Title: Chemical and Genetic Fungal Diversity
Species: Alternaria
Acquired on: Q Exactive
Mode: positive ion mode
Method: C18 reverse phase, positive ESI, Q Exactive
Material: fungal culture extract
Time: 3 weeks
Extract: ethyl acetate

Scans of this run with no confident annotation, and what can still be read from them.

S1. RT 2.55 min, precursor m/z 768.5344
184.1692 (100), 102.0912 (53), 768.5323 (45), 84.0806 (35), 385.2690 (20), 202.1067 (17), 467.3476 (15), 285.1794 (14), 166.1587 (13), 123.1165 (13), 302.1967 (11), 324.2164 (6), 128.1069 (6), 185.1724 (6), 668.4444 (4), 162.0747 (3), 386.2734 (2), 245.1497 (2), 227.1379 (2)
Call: Fragments with one fitting formula: 166.1587 C11H20N+, 128.1069 C7H14NO+, 123.1165 C9H15+, 102.0912 C5H12NO+, 84.0806 C5H10N+. No confident formula. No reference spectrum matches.

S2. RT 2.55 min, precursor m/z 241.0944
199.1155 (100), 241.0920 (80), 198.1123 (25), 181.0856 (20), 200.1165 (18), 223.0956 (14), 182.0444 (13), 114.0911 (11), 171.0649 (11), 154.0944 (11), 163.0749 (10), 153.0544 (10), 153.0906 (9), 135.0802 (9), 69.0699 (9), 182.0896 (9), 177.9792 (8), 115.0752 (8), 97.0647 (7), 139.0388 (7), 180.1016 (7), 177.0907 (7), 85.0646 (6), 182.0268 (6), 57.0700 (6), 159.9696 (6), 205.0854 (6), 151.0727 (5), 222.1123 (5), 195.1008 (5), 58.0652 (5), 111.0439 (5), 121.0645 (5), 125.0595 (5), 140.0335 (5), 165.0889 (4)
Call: Fragments with one fitting formula: 171.0649 C8H11O4+, 135.0802 C9H11O+, 121.0645 C8H9O+, 115.0752 C6H11O2+, 114.0911 C6H12NO+, 111.0439 C6H7O2+, 97.0647 C6H9O+, 85.0646 C5H9O+, 69.0699 C5H9+, 58.0652 C3H8N+, 57.0700 C4H9+. No confident formula. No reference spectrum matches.

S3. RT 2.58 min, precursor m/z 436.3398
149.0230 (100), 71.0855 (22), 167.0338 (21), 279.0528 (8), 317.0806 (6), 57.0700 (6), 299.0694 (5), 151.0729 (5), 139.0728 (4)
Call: Ion C26H46NO4+, likely [M+NH4]+ of C26H42O4; structure open. Likely class: Benzene and substituted derivatives. (p = 0.92).
Possible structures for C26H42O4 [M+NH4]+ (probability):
Dinonyl phthalate, CCCCCCCCCOC(=O)c1ccccc1C(=O)OCCCCCCCCC (0.11)
Octyl decyl phthalate, CCCCCCCCCCOC(=O)c1ccccc1C(=O)OCCCCCCCC (0.05)
1-O-heptyl 2-O-undecyl benzene-1,2-dicarboxylate, CCCCCCCCCCCOC(=O)c1ccccc1C(=O)OCCCCCCC (0.04)
bis(2-ethylheptyl) benzene-1,2-dicarboxylate, CCCCCC(CC)COC(=O)c1ccccc1C(=O)OCC(CC)CCCCC (0.03)
other (0.77)
Annotated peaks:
167.0338: C8H7O4+
149.0230: C8H5O3+
71.0855: C5H11+
57.0700: C4H9+

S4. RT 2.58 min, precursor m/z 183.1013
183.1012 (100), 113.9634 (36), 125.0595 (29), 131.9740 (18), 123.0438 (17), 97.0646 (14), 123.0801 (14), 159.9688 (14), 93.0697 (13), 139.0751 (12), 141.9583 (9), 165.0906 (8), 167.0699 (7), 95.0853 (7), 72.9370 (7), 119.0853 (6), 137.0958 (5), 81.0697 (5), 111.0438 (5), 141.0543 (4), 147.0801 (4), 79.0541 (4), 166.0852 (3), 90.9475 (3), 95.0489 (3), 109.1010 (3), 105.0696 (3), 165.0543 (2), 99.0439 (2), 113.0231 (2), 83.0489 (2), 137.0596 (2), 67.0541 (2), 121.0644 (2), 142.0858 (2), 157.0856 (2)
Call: Ion C10H15O3+, likely [M+H]+ of C10H14O3; structure open. (p = 0.86).
Annotated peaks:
183.1012: C10H15O3+ precursor
167.0699: C9H11O3+ (CH4 lost)
165.0906: C10H13O2+ (H2O lost)
157.0856: C8H13O3+ (C2H2 lost)
147.0801: C10H11O+ (2 H2O lost)
141.0543: C7H9O3+ (C3H6 lost)
139.0751: C8H11O2+ (C2H4O lost)
137.0958: C9H13O+ (CH2O2 lost)
137.0596: C8H9O2+ (C2H6O lost)
125.0595: C7H9O2+ (C3H6O lost)
123.0801: C8H11O+ (C2H4O2 lost)
123.0438: C7H7O2+ (C3H8O lost)
121.0644: C8H9O+ (C2H6O2 lost)
119.0853: C9H11+ (CH2O2 + H2O lost)
113.0231: C5H5O3+ (C5H10 lost)
111.0438: C6H7O2+ (C4H8O lost)
109.1010: C8H13+ (C2H2O3 lost)
105.0696: C8H9+ (C2H6O3 lost)
99.0439: C5H7O2+ (C5H8O lost)
97.0646: C6H9O+ (C4H6O2 lost)
95.0853: C7H11+ (C3H4O3 lost)
95.0489: C6H7O+ (C4H8O2 lost)
93.0697: C7H9+ (C3H6O3 lost)
83.0489: C5H7O+ (C5H8O2 lost)
81.0697: C6H9+ (C4H6O3 lost)
79.0541: C6H7+ (C4H8O3 lost)
67.0541: C5H7+ (C5H8O3 lost)

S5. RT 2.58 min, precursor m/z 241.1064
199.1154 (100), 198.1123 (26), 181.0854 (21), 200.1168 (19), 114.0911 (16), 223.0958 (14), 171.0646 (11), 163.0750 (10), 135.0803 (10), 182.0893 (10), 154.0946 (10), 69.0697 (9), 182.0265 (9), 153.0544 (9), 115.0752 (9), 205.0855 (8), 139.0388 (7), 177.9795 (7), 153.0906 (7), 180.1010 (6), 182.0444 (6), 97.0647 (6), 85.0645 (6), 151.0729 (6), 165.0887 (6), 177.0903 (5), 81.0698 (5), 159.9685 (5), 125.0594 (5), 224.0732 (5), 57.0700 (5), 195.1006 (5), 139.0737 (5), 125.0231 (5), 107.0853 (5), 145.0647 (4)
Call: Best ion formula, uncertain: C12H17O5+.

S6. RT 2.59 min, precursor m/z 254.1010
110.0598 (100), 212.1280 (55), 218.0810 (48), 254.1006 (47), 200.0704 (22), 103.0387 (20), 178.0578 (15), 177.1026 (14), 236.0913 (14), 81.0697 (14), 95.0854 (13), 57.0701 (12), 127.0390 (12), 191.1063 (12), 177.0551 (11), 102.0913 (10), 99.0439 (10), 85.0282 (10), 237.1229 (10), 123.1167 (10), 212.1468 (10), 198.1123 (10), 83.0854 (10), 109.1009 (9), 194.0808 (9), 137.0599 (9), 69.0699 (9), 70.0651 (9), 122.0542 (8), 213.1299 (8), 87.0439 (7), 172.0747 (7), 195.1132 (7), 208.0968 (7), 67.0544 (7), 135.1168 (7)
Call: Ion C12H16NO5+, likely [M+H]+ of C12H15NO5; structure open. This scan alone may not settle the call. (p = 0.83).
Annotated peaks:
254.1006: C12H16NO5+ precursor
236.0913: C12H14NO4+ (H2O lost)
218.0810: C12H12NO3+ (2 H2O lost)
208.0968: C11H14NO3+ (CH2O2 lost)
200.0704: C12H10NO2+ (3 H2O lost)
198.1123: C10H16NO3+ (C2O2 lost)
194.0808: C10H12NO3+ (C2H4O2 lost)
177.0551: C10H9O3+ (C2H7NO2 lost)
172.0747: C11H10NO+ (CH6O4 lost)
137.0599: C8H9O2+ (C4H7NO3 lost)
135.1168: C10H15+ (C2HNO5 lost)
127.0390: C6H7O3+ (C6H9NO2 lost)
123.1167: C9H15+ (C3HNO5 lost)
110.0598: C6H8NO+ (C6H8O4 lost)
109.1009: C8H13+ (C4H3NO5 lost)
103.0387: C4H7O3+ (C8H9NO2 lost)
102.0913: C5H12NO+ (C7H4O4 lost)
99.0439: C5H7O2+ (C7H9NO3 lost)
95.0854: C7H11+ (C5H5NO5 lost)
87.0439: C4H7O2+ (C8H9NO3 lost)
85.0282: C4H5O2+ (C8H11NO3 lost)
83.0854: C6H11+ (C6H5NO5 lost)
81.0697: C6H9+ (C6H7NO5 lost)
70.0651: C4H8N+ (C8H8O5 lost)
69.0699: C5H9+ (C7H7NO5 lost)
67.0544: C5H7+ (C7H9NO5 lost)
57.0701: C4H9+ (C8H7NO5 lost)

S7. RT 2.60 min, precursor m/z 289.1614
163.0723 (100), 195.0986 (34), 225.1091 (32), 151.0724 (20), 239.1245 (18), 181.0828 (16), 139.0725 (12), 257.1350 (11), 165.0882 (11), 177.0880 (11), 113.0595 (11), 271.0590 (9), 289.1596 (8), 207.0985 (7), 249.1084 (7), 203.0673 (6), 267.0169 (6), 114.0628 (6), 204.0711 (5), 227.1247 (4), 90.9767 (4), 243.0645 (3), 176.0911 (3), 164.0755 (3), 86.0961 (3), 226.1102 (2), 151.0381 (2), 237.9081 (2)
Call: Ion C10H21N6O4+, likely [M+H]+ of C10H20N6O4; structure open. Likely class: Organooxygen compounds. (p = 0.79).
Possible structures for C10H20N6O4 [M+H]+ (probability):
COCNc1nc(NCOC)nc(N(CO)COC)n1 (0.33)
COCN(CO)c1nc(N)nc(N(COC)COC)n1 (0.23)
other (0.44)
Annotated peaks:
289.1596: C10H21N6O4+ precursor
257.1350: C9H17N6O3+ (CH4O lost)
239.1245: C9H15N6O2+ (CH6O2 lost)
227.1247: C8H15N6O2+ (C2H6O2 lost)
225.1091: C8H13N6O2+ (C2H8O2 lost)
207.0985: C8H11N6O+ (C2H10O3 lost)
195.0986: C7H11N6O+ (C3H10O3 lost)
177.0880: C7H9N6+ (C3H12O4 lost)
113.0595: C6H9O2+ (C4H12N6O2 lost)

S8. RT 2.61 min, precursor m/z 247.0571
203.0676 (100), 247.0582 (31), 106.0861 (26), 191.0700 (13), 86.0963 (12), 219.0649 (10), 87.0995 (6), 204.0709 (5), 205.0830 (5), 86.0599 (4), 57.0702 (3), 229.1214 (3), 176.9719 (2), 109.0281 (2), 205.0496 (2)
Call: Neutral losses: CO2 to 203.0676. Fragments with one fitting formula: 86.0963 C5H12N+. No confident formula. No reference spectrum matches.

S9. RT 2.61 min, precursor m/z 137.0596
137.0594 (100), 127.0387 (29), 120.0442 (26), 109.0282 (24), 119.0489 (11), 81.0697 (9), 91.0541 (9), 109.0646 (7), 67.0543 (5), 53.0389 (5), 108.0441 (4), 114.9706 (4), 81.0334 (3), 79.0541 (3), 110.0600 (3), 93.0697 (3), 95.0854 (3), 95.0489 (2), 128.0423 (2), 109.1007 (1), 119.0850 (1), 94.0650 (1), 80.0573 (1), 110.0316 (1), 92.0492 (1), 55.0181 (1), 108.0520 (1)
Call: Ion formula C8H9O2+; adduct and structure open. (p = 1.00).
Annotated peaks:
137.0594: C8H9O2+ precursor
119.0489: C8H7O+ (H2O lost)
109.0646: C7H9O+ (CO lost)
109.0282: C6H5O2+ (C2H4 lost)
95.0489: C6H7O+ (C2H2O lost)
93.0697: C7H9+ (CO2 lost)
91.0541: C7H7+ (CH2O2 lost)
81.0697: C6H9+ (C2O2 lost)
81.0334: C5H5O+ (C3H4O lost)
79.0541: C6H7+ (C2H2O2 lost)
67.0543: C5H7+ (C3H2O2 lost)
53.0389: C4H5+ (C4H4O2 lost)

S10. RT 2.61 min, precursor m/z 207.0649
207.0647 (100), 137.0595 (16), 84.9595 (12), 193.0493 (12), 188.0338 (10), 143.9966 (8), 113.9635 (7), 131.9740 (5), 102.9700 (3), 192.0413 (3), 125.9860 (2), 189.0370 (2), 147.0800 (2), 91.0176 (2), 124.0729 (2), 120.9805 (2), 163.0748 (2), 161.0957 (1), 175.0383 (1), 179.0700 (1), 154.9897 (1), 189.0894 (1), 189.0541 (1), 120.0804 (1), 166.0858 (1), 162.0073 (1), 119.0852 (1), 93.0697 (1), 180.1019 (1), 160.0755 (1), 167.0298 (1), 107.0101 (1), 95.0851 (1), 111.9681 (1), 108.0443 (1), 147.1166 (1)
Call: Ion formula C11H11O4+; adduct and structure open. This scan alone may not settle the call.

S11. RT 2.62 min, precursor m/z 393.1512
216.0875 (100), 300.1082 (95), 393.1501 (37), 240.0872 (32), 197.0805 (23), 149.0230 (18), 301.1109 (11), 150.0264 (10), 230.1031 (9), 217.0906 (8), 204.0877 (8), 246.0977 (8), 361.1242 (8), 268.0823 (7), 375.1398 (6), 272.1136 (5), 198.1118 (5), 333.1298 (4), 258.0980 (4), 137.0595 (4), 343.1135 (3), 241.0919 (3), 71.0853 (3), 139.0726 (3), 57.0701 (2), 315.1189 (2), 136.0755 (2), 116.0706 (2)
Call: [M+H]+ of C16H20N6O6; best candidate, uncertain: COC(=O)NC(C(=O)OC)C(O)Cc1c(C)nc2n(C)c3nc[nH]c3c(=O)n12. This scan alone may not settle the call. (p = 0.60).
Possible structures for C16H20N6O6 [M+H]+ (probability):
COC(=O)NC(C(=O)OC)C(O)Cc1c(C)nc2n(C)c3nc[nH]c3c(=O)n12 (0.60)
other (0.40)
Annotated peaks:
393.1501: C16H21N6O6+ precursor
375.1398: C16H19N6O5+ (H2O lost)
361.1242: C15H17N6O5+ (CH4O lost)
333.1298: C14H17N6O4+ (C2H4O2 lost)
300.1082: C14H14N5O3+ (C2H7NO3 lost)
272.1136: C13H14N5O2+ (C3H7NO4 lost)
268.0823: C13H10N5O2+ (C3H11NO4 lost)
258.0980: C12H12N5O2+ (C4H9NO4 lost)
246.0977: C11H12N5O2+ (C5H9NO4 lost)
240.0872: C12H10N5O+ (C4H11NO5 lost)
230.1031: C11H12N5O+ (C5H9NO5 lost)
216.0875: C10H10N5O+ (C6H11NO5 lost)
204.0877: C9H10N5O+ (C7H11NO5 lost)
198.1118: C10H16NO3+ (C6H5N5O3 lost)
197.0805: C10H13O4+ (C6H8N6O2 lost)
149.0230: C8H5O3+

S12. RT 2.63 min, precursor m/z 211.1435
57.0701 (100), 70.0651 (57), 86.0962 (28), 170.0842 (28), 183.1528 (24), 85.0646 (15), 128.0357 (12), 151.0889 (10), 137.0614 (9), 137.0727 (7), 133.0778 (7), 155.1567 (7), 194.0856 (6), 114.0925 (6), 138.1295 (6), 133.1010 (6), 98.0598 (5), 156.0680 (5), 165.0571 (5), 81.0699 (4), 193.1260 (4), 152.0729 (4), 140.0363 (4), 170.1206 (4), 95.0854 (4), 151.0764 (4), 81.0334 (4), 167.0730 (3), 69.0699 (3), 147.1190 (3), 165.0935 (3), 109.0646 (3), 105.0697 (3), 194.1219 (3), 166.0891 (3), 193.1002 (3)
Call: Fragments with one fitting formula: 133.1010 C10H13+, 86.0962 C5H12N+, 85.0646 C5H9O+, 70.0651 C4H8N+, 57.0701 C4H9+. Candidate ion formulas, none certain: C11H19N2O2+, score 0.30. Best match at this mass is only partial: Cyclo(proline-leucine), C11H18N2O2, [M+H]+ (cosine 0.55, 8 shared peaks).

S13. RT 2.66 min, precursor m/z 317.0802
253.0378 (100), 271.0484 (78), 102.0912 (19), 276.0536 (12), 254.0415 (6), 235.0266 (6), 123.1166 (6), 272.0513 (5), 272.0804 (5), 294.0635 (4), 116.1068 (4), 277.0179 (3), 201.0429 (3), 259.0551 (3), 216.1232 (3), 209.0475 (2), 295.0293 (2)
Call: Fragments with one fitting formula: 123.1166 C9H15+, 102.0912 C5H12NO+. No confident formula. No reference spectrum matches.

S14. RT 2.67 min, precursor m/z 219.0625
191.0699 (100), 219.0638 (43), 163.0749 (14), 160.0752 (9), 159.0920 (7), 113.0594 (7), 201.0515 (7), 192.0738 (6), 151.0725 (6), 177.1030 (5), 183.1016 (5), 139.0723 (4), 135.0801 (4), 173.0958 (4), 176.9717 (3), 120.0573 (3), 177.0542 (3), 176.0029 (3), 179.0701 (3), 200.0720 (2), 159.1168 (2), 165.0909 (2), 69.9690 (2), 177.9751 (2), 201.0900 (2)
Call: Best ion formula, uncertain: C10H12NaO4+.

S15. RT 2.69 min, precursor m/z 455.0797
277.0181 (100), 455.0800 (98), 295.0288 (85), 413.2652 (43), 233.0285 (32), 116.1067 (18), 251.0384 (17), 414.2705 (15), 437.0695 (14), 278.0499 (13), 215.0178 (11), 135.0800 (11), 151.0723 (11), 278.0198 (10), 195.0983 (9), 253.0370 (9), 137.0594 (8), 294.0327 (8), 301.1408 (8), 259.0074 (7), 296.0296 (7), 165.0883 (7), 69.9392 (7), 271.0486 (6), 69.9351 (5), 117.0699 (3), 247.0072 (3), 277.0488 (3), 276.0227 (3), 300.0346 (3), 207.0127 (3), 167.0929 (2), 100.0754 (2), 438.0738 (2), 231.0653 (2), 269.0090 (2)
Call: Neutral losses: H2O to 437.0695. Fragments with one fitting formula: 135.0800 C9H11O+, 116.1067 C6H14NO+. No confident formula. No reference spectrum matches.

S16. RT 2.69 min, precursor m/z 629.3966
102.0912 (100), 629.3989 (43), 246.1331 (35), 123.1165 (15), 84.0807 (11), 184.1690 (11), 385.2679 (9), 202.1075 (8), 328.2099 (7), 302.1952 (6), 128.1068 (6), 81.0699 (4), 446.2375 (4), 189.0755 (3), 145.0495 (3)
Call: Best ion formula, uncertain: C32H57N2O10+. (p = 0.60).
Possible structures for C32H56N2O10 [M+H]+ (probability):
CC1(C)CC(OC(=O)CCC(=O)OCCOC(=O)CCC(=O)OC2CC(C)(C)N(CCO)C(C)(C)C2)CC(C)(C)N1CCO (in silico) (0.14)
other (0.86)
Annotated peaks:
629.3989: C32H57N2O10+ precursor
385.2679: C20H37N2O5+
328.2099: C17H30NO5+
302.1952: C15H28NO5+
246.1331: C11H20NO5+
202.1075: C9H16NO4+
184.1690: C11H22NO+
128.1068: C7H14NO+
123.1165: C9H15+
102.0912: C5H12NO+
84.0807: C5H10N+
81.0699: C6H9+
